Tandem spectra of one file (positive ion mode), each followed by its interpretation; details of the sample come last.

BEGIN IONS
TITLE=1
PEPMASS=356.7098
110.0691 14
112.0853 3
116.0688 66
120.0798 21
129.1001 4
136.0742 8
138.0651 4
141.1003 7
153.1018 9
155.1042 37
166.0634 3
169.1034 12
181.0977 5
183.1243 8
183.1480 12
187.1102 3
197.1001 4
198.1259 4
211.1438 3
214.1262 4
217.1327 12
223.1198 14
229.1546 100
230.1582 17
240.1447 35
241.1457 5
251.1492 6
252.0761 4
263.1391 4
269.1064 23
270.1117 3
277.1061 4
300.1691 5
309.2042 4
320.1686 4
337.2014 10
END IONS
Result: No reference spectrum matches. No confident formula. By mass alone: 153.1018 C8H13N2O+, 120.0798 C8H10N+, 116.0688 C5H10NO2+. RT = 5.4 min

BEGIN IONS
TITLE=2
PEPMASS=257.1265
96.0436 6 C5H6NO+
96.0544 5
100.0747 6 C5H10NO+
105.0414 7
107.0490 10 C7H7O+
109.0622 5
110.0586 36 C6H8NO+
111.0907 7 C6H11N2+
112.0883 5
120.0796 5 C8H10N+
124.0996 5
128.0613 6
131.0861 6
132.0831 5
138.0774 9
139.0856 100 C7H11N2O+
140.0873 13
144.0788 37 C10H10N+
145.0742 6 C9H9N2+
158.0982 6
167.0609 5
183.0889 7 C12H11N2+
185.0661 5
185.1091 19
188.0044 5
191.0442 9
194.0268 5
197.1085 10
211.0522 5
212.1325 5
220.0711 6
223.1210 8
231.1451 5
236.1393 7
253.1317 5
257.1262 12 C15H17N2O2+ (precursor)
END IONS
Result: Best ion formula, uncertain: C15H17N2O2+. RT = 5.4 min

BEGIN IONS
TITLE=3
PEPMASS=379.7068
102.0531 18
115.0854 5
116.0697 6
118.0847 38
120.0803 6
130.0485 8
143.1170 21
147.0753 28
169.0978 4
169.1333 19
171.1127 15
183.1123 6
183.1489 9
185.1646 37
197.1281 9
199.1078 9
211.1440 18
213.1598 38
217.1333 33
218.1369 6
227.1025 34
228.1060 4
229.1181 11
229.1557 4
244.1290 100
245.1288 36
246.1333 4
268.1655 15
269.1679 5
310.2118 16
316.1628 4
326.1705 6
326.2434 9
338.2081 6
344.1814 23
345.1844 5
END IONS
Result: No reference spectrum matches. No confident formula. By mass alone: 143.1170 C7H15N2O+, 130.0485 C5H8NO3+, 120.0803 C8H10N+, 118.0847 C5H12NO2+, 116.0697 C5H10NO2+, 115.0854 C5H11N2O+, 102.0531 C4H8NO2+. RT = 5.4 min

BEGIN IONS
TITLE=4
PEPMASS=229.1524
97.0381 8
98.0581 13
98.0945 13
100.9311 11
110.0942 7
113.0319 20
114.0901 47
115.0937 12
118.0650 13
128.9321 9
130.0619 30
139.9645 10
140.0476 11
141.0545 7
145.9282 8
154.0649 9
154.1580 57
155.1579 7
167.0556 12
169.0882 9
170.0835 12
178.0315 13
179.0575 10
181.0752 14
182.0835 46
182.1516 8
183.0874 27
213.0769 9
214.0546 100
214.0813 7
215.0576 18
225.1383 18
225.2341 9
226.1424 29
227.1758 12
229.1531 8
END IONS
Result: Best ion formula, uncertain: C11H21N2O3+. This scan alone may not settle the call. Much of the strong signal is not assigned to this ion. RT = 5.6 min

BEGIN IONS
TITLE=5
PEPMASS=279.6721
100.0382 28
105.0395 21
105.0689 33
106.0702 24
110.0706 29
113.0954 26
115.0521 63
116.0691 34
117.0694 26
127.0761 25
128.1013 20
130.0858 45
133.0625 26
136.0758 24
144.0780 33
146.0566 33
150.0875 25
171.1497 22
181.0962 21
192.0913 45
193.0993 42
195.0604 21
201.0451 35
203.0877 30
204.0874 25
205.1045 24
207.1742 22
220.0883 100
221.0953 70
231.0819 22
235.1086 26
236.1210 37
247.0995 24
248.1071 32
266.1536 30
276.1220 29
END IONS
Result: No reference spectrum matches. No confident formula. RT = 5.6 min

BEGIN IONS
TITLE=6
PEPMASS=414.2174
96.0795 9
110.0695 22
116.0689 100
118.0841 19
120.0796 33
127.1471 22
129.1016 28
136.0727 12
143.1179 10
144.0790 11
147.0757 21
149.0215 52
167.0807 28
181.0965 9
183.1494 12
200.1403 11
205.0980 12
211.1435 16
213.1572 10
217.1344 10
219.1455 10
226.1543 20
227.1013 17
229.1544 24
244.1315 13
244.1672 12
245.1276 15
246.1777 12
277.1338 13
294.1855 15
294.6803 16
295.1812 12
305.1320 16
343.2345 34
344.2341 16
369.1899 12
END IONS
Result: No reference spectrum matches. No confident formula. By mass alone: 144.0790 C10H10N+, 129.1016 C6H13N2O+, 127.1471 C9H19+, 120.0796 C8H10N+, 116.0689 C5H10NO2+, 110.0695 C5H8N3+, 96.0795 C6H10N+. RT = 5.6 min

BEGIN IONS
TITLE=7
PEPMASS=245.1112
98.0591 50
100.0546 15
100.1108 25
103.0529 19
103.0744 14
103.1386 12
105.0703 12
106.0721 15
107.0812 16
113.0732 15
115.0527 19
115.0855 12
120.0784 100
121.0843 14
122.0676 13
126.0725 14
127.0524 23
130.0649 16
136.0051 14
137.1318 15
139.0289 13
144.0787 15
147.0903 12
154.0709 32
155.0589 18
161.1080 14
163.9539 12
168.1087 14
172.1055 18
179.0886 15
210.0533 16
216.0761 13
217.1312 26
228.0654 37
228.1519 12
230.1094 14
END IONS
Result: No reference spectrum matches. No confident formula. By mass alone: 147.0903 C9H11N2+, 130.0649 C9H8N+, 115.0855 C5H11N2O+, 103.0529 C8H7+, 100.1108 C6H14N+. RT = 5.6 min

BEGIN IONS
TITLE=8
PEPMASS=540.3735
110.0701 19 C5H8N3+
116.0689 96 C5H10NO2+
120.0804 32 C8H10N+
129.1016 10 C6H13N2O+
136.0745 17 C8H10NO+
144.0781 13
155.0793 18 C7H11N2O2+
169.1326 11 C9H17N2O+
183.1491 32
185.1651 16
197.1283 16
200.1393 10
211.1443 22
212.1030 43
213.1220 19 C10H17N2O3+
213.1595 20
215.1391 88 C13H17N3+•
217.1339 18
227.1556 11
229.1543 100 C14H19N3+•
230.1120 16 C9H16N3O4+
243.1460 12 C15H19N2O+
244.1333 11
244.1642 12 C11H22N3O3+
245.1291 15 C19H17+
254.0941 11 C19H12N+
263.1391 29
272.1619 10 C17H22NO2+
282.0874 16
312.1711 13
326.2053 40 C16H28N3O4+
327.2118 18
328.2230 12
337.2236 14 C19H31NO4+•
365.2225 11
537.3297 11
END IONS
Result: Ion C27H50N5O6+, likely [M+H]+ of C27H49N5O6; structure open. This scan alone may not settle the call. RT = 5.7 min

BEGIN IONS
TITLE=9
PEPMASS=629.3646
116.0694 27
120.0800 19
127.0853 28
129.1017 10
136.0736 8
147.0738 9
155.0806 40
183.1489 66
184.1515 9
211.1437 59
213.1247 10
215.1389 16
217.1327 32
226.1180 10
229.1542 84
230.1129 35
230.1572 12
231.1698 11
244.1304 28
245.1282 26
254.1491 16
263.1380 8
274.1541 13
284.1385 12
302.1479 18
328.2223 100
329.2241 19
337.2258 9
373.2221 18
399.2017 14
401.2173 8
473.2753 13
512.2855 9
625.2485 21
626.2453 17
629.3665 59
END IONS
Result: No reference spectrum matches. No confident formula. By mass alone: 129.1017 C6H13N2O+, 120.0800 C8H10N+, 116.0694 C5H10NO2+. RT = 5.8 min

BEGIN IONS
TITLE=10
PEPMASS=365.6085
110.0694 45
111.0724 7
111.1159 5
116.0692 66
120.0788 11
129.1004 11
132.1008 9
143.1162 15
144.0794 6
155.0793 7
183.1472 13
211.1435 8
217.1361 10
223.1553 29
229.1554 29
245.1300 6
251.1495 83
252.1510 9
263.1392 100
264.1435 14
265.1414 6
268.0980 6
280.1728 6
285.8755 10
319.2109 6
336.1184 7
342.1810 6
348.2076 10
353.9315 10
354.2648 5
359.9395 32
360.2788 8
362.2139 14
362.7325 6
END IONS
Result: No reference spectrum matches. No confident formula. By mass alone: 144.0794 C10H10N+, 116.0692 C5H10NO2+, 111.1159 C8H15+, 110.0694 C5H8N3+. RT = 5.8 min

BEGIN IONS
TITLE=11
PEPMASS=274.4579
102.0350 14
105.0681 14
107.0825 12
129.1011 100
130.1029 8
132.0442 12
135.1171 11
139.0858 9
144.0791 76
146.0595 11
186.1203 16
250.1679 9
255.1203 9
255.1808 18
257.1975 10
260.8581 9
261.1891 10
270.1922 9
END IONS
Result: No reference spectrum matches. No confident formula. RT = 5.8 min

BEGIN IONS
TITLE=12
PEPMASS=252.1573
95.0869 4
96.0889 4
100.1092 4
103.0529 17 C8H7+
104.0603 5
105.0330 5 C7H5O+
105.0680 100 C8H9+
106.0711 14
107.0494 10
117.0659 7
118.0642 4
120.0808 6
122.0957 16 C8H12N+
123.1012 4
130.0651 7
131.0486 9 C9H7O+
131.9896 5
141.0998 4
142.0623 5
144.0821 9
145.0828 6
148.0736 14 C9H10NO+
163.0421 4
166.0776 5
167.1199 5
179.1559 5
180.9731 4
183.0918 6
188.0472 4
190.1341 5
229.1349 7
234.0724 4
235.2083 6
238.0957 4
246.0234 7
250.1063 4
END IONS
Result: Ion C14H22NO3+, likely [M+H]+ of C14H21NO3; structure open. RT = 5.9 min

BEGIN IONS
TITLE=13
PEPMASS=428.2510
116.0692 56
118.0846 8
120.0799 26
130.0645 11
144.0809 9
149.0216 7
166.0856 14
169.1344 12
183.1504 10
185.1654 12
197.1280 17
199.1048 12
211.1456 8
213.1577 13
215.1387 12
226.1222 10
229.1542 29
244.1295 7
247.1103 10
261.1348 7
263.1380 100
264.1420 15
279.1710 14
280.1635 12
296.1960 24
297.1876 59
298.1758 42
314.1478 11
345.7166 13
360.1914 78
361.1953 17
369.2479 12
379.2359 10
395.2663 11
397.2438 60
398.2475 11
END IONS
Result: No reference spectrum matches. No confident formula. By mass alone: 166.0856 C9H12NO2+, 130.0645 C9H8N+, 120.0799 C8H10N+, 118.0846 C5H12NO2+, 116.0692 C5H10NO2+. RT = 5.9 min

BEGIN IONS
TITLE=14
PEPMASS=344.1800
98.0590 28 C5H8NO+
103.0521 13
112.1102 61 C7H14N+
116.0671 9
120.0796 100 C8H10N+
126.0541 18 C6H8NO2+
126.1265 76 C8H16N+
130.0486 15 C5H8NO3+
132.0995 20
136.0734 11
142.0855 11 C7H12NO2+
144.0802 13 C10H10N+
147.0751 26 C5H11N2O3+
167.0599 45 C11H7N2+
167.1166 16 C9H15N2O+
169.1329 17 C9H17N2O+
171.1490 29
184.0928 8
185.0706 12
195.1132 10
197.1279 8
217.0926 11
217.1333 13
225.1959 98
226.1948 10
227.1034 17 C13H13N3O+•
235.1055 12 C12H15N2O3+
242.0745 16 C9H12N3O5+
244.1294 16
245.1264 11 C14H17N2O2+
253.1918 43
254.1925 11
261.1273 15
334.1708 13
336.1724 10
342.1844 11
END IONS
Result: Best ion formula, uncertain: C15H26N3O6+. The call may need more than this one scan. RT = 6.0 min

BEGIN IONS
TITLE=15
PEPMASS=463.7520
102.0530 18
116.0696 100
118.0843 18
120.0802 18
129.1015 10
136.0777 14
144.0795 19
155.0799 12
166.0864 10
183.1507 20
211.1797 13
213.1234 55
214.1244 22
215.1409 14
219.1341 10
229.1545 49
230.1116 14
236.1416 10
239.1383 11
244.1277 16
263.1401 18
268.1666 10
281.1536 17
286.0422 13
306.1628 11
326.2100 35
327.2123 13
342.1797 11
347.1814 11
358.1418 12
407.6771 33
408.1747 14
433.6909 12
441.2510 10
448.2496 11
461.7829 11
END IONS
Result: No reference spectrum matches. No confident formula. By mass alone: 144.0795 C10H10N+, 129.1015 C6H13N2O+, 120.0802 C8H10N+, 118.0843 C5H12NO2+, 116.0696 C5H10NO2+. RT = 6.0 min

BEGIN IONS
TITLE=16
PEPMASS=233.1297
95.0823 12
102.0363 38 C4H8NS+
103.0535 12 C8H7+
106.0478 11
114.0891 11
116.0988 11
117.0534 10
120.0464 16 C4H10NOS+
120.0675 17 C7H8N2+•
123.0560 13
125.0715 12
131.0632 10 C5H11N2S+
132.0456 49 C5H10NOS+
133.0505 18
133.1007 10 C10H13+
135.0990 11
137.0698 12 C7H9N2O+
138.0784 9
144.0812 12
145.0675 10 C7H13OS+
149.0725 100 C5H13N2OS+
149.1181 12 C10H15N+•
151.0664 24
152.0648 10
154.9708 11
155.0808 10 C7H11N2O2+
156.1003 81 C8H14NO2+
158.0683 12
160.9794 13
163.1038 11
175.1227 9
184.0645 10
186.9194 10
190.0318 9
204.1134 10
210.1344 9
END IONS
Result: Best ion formula, uncertain: C10H21N2O2S+. The call may need more than this one scan. RT = 6.0 min

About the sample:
Sample origin: Xenorhabdus
Instrument: impact
Preparation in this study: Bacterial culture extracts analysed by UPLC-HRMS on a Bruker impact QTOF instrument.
Dataset: Xenorhabdus Photorhabdus GoetheUni
Keywords: Xenorhabdus, Photorhabus
